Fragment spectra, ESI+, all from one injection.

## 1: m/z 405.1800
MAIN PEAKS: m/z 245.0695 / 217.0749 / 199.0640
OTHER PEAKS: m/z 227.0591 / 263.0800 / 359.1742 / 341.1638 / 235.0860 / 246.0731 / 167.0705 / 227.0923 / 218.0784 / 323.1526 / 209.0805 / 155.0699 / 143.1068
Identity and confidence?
Candidate ion formulas, none certain: C16H29N4O6S+ 0.20. tR 62 s.

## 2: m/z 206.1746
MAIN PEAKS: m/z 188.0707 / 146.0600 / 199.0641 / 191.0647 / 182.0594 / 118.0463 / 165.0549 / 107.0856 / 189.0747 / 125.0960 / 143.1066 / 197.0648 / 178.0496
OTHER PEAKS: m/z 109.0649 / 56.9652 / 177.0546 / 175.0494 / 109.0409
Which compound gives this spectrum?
Best ion formula, uncertain: C10H24NO3+. Some main peaks are unassigned, so the spectrum may be mixed. tR 59 s.

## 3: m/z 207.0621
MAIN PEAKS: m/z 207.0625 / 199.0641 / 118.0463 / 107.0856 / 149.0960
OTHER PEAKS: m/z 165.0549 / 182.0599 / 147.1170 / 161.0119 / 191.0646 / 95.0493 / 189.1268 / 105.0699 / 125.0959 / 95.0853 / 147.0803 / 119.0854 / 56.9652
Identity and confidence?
Composition C9H12NaO4+; not identified further. Another ion of the same compound would help confirm this. tR 61 s.

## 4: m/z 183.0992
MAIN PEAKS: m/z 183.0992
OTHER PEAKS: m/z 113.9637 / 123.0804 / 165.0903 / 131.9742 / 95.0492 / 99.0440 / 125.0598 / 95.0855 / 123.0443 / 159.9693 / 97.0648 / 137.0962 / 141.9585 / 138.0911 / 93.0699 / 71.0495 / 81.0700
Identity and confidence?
Composition C6H11N6O+; not identified further. tR 63 s.

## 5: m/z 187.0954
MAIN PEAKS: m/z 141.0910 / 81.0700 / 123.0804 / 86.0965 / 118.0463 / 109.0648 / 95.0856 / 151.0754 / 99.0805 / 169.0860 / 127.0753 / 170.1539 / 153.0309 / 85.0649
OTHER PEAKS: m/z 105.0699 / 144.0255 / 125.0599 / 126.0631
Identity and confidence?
Mass differences fit H2O to 169.0860, 2 H2O to 151.0754, CH2O2 to 141.0910, C2H4O2 to 127.0753. By mass alone: 95.0856 C7H11+, 81.0700 C6H9+. tR 59 s.

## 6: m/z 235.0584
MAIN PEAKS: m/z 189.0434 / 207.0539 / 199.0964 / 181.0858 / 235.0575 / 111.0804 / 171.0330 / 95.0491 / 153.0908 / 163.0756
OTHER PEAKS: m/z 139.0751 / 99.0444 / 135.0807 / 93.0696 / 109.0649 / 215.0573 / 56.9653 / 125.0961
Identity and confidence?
Best ion formula, uncertain: C10H12NaO5+. A better scan would help confirm this. tR 51 s.

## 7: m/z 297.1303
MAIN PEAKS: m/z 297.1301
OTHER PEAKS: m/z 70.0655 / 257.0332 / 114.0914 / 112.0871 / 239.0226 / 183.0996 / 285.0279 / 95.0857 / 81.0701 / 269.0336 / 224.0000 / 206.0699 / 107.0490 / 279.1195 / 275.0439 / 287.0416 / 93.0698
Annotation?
Likely inorganic or metal-containing ion. A better scan would help confirm this. tR 61 s.

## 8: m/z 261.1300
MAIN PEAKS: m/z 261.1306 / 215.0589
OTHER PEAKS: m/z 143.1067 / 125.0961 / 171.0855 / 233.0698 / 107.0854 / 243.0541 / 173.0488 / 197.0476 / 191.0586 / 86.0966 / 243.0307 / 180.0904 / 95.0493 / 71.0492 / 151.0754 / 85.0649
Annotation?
By mass alone: 107.0854 C8H11+. tR 63 s.

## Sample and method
Organism: Homo sapiens
Acquired on: Q Exactive
Method: C18 positive ESI, Q Exactive
Extract: ethanol-water (9:1)
Clinical group: healthy
Material: feces
Title: Amerindians UrbanizationGradient
Tags: feces, urine, skin, urban
